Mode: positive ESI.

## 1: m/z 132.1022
# very strong (over 50%)
86.097 [C5H12N+ (loss of CH2O2)]
# medium (4 to 15%)
58.066 [C3H8N+ (loss of C3H6O2)], 70.065 [C4H8N+ (loss of C2H6O2)], 72.081 [C4H10N+ (loss of C2H4O2)], 87.100, 113.964, 114.092 [C6H12NO+ (loss of H2O)], 132.102 [precursor]
# weak (up to 4%)
74.097, 86.060, 92.950
Annotation: [M+H]+ of C6H13NO2; a weak lead is Leucine, CC(C)CC(N)C(=O)O or something close to it. (p = 0.56). Retention 2.6 min.
Possible structures for C6H13NO2 [M+H]+ (probability): 56% Leucine, CC(C)CC(N)C(=O)O; 10% Isoleucine, CCC(C)C(N)C(=O)O; 34% other

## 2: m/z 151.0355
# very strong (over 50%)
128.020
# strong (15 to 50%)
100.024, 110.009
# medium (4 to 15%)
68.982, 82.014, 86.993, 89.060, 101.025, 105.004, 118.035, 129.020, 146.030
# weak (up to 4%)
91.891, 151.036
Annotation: Reads as magnesium adduct ion (MgC5H7N2O2+). (p = 0.79). Retention 2.7 min.

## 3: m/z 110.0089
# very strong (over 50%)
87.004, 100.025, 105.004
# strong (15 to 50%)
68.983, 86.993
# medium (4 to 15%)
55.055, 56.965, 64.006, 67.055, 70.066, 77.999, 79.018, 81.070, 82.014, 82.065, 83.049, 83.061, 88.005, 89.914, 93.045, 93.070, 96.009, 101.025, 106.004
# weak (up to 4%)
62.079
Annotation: Reads as magnesium adduct ion (MgC3H4NO2+). (p = 0.96). Retention 2.7 min.

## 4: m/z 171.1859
# very strong (over 50%)
100.112 [C6H14N+ (loss of C4H9N)]
# strong (15 to 50%)
142.147
# medium (4 to 15%)
55.055 [C4H7+ (loss of C6H16N2)], 72.081 [C4H10N+ (loss of C6H13N)], 86.097 [C5H12N+ (loss of C5H11N)], 88.953, 101.116, 109.101, 111.081, 113.108 [C6H13N2+ (loss of C4H10)], 125.096, 128.144 [C8H18N+ (loss of C2H5N)], 130.967, 148.977, 155.071, 171.186 [precursor]
# weak (up to 4%)
69.070, 83.086, 89.071, 93.070, 107.086, 111.044, 143.150, 153.091
Annotation: C10H23N2+; most likely C10H22N2 as [M+H]+. No structure assigned. (p = 0.75). Retention 2.7 min.

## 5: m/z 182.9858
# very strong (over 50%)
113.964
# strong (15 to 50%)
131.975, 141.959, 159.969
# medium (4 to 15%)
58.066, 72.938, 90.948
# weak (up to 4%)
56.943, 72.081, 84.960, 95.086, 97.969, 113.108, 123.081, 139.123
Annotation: Likely inorganic or metal-containing ion. (p = 0.80). Retention 2.8 min.

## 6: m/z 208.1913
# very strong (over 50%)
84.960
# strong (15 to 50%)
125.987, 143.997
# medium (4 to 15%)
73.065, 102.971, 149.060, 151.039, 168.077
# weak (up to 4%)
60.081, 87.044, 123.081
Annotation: Tentative composition C10H26NO3+. This spectrum alone may not be enough to confirm it. Much of the strong signal is not assigned to this ion. Retention 2.8 min.

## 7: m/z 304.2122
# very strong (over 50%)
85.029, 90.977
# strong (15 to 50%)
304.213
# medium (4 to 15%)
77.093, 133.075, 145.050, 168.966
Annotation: Ion formula C15H30NO5+; adduct and structure open. A better scan would help confirm this. Retention 2.8 min.

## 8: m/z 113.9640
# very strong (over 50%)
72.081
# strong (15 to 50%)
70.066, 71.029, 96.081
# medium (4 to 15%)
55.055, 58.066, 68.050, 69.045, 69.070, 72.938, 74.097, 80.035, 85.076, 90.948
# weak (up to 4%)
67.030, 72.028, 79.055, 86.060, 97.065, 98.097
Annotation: Formula: undetermined. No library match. Retention 2.8 min.

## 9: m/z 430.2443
# very strong (over 50%)
216.123 [C10H18NO4+]
# strong (15 to 50%)
89.060 [C4H9O2+], 123.117 [C9H15+], 159.065 [C7H11O4+], 430.244 [precursor]
# medium (4 to 15%)
59.050 [C3H7O+], 81.070 [C6H9+], 84.081 [C5H10N+], 90.977, 99.044 [C5H7O2+], 102.092 [C5H12NO+], 103.076 [C5H11O2+], 115.039 [C5H7O3+], 133.086 [C6H13O3+], 158.964, 217.126, 226.952, 242.139 [C12H20NO4+ (loss of C9H16O4)]
# weak (up to 4%)
124.121, 147.102, 176.092
Annotation: [M+H]+ of C21H35NO8; best candidate, uncertain: COC(=O)CCC(=O)OCCN1C(C)(C)CC(OC(=O)CCC(=O)OC)CC1(C)C. (p = 0.66). Retention 2.9 min.
Possible structures for C21H35NO8 [M+H]+ (probability): 66% COC(=O)CCC(=O)OCCN1C(C)(C)CC(OC(=O)CCC(=O)OC)CC1(C)C; 34% other

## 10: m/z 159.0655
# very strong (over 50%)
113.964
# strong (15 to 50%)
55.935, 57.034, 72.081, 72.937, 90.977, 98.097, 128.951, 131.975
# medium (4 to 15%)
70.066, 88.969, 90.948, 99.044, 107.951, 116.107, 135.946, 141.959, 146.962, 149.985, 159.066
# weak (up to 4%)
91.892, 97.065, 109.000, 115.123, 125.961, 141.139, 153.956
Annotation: Ion formula C7H11O4+; adduct and structure open. A better scan would help confirm this. Much of the strong signal is not assigned to this ion. Retention 2.9 min.

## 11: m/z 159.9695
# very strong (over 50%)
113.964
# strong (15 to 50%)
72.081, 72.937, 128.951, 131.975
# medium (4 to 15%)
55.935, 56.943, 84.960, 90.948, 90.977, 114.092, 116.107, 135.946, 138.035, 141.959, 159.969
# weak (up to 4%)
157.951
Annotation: Likely inorganic or metal-containing ion. (p = 0.80). Retention 3.0 min.

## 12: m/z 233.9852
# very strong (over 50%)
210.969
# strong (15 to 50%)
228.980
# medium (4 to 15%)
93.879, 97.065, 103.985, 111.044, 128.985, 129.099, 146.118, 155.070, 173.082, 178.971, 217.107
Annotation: Likely inorganic or metal-containing ion. A better scan would help confirm this. (p = 0.78). Retention 3.1 min.

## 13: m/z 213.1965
# very strong (over 50%)
88.076 [C4H10NO+ (loss of C8H15N)], 100.112 [C6H14N+ (loss of C6H11NO)], 186.092, 196.170 [C12H22NO+ (loss of NH3)]
# strong (15 to 50%)
69.070 [C5H9+ (loss of C7H16N2O)], 70.066 [C4H8N+ (loss of C8H17NO)], 71.049 [C4H7O+ (loss of C8H18N2)], 71.939, 72.081 [C4H10N+ (loss of C8H15NO)], 72.970, 76.928, 81.070 [C6H9+ (loss of C6H16N2O)], 83.022, 83.086 [C6H11+ (loss of C6H14N2O)], 85.065 [C5H9O+ (loss of C7H16N2)], 91.892, 95.086 [C7H11+ (loss of C5H14N2O)], 96.081 [C6H10N+ (loss of C6H15NO)], 97.065 [C6H9O+ (loss of C6H16N2)], 107.086 [C8H11+ (loss of C4H14N2O)], 109.065 [C7H9O+ (loss of C5H16N2)], 111.081 [C7H11O+ (loss of C5H14N2)], 111.966, 115.076, 126.128 [C8H16N+ (loss of C4H9NO)], 135.117 [C10H15+ (loss of C2H10N2O)], 141.139 [C8H17N2+ (loss of C4H8O)], 145.043, 161.133, 167.154 [C10H19N2+ (loss of C2H6O)], 169.170 [C10H21N2+ (loss of C2H4O)], 176.939, 177.164
# medium (4 to 15%)
111.867
Annotation: Tentative composition C12H25N2O+. (p = 0.61). Retention 3.1 min.

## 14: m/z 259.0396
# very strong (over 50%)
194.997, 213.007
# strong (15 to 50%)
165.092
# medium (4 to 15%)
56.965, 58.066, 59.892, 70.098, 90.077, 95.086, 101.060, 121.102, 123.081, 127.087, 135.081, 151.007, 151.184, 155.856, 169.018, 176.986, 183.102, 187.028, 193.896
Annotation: Low-mass fragments fit 123.081 C8H11O+, 101.060 C5H9O2+, 95.086 C7H11+, 58.066 C3H8N+. Formula: undetermined. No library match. Retention 3.1 min.

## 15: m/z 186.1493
# very strong (over 50%)
154.123 [C9H16NO+ (loss of CH4O)], 186.149 [precursor]
# strong (15 to 50%)
56.050 [C3H6N+ (loss of C7H14O2)], 67.055 [C5H7+ (loss of C5H13NO2)], 69.070 [C5H9+ (loss of C5H11NO2)], 70.065 [C4H8N+ (loss of C6H12O2)], 72.081 [C4H10N+ (loss of C6H10O2)], 73.040, 81.070 [C6H9+ (loss of C4H11NO2)], 98.097 [C6H12N+ (loss of C4H8O2)], 100.112 [C6H14N+ (loss of C4H6O2)], 109.065 [C7H9O+ (loss of C3H11NO)], 109.101 [C8H13+ (loss of C2H7NO2)], 115.123, 123.081 [C8H11O+ (loss of C2H9NO)]
# medium (4 to 15%)
71.049 [C4H7O+ (loss of C6H13NO)], 84.960, 85.065 [C5H9O+ (loss of C5H11NO)], 91.054 [C7H7+ (loss of C3H13NO2)], 93.070 [C7H9+ (loss of C3H11NO2)], 95.086 [C7H11+ (loss of C3H9NO2)], 109.098, 111.081 [C7H11O+ (loss of C3H9NO)], 116.107 [C6H14NO+ (loss of C4H6O)], 116.952, 118.968, 119.976, 127.076 [C7H11O2+ (loss of C3H9N)], 133.102 [C10H13+ (loss of 2 H2O + NH3)], 136.112 [C9H14N+ (loss of CH6O2)], 141.091 [C8H13O2+ (loss of C2H7N)], 141.139, 143.154, 155.126, 169.170, 181.951
Annotation: C10H20NO2+; most likely C10H19NO2 as [M+H]+. No structure assigned. (p = 0.88). Retention 3.1 min.
Possible structures for C10H19NO2 [M+H]+ (probability): 23% methyl 2-[1-(aminomethyl)cyclohexyl]acetate, COC(=O)CC1(CN)CCCCC1; 77% other

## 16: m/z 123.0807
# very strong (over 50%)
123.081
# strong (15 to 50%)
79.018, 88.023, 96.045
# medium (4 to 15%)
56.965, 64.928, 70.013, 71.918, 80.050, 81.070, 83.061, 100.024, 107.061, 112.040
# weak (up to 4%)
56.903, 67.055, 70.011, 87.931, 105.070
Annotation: C8H11O+; most likely C8H10O as [M+H]+. No structure assigned. Retention 3.2 min.

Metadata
Organism or sample type: Homo sapiens
MS platform: Q Exactive
Material: serum
Study: U19 T1000 Serum Untargeted Metabolomics
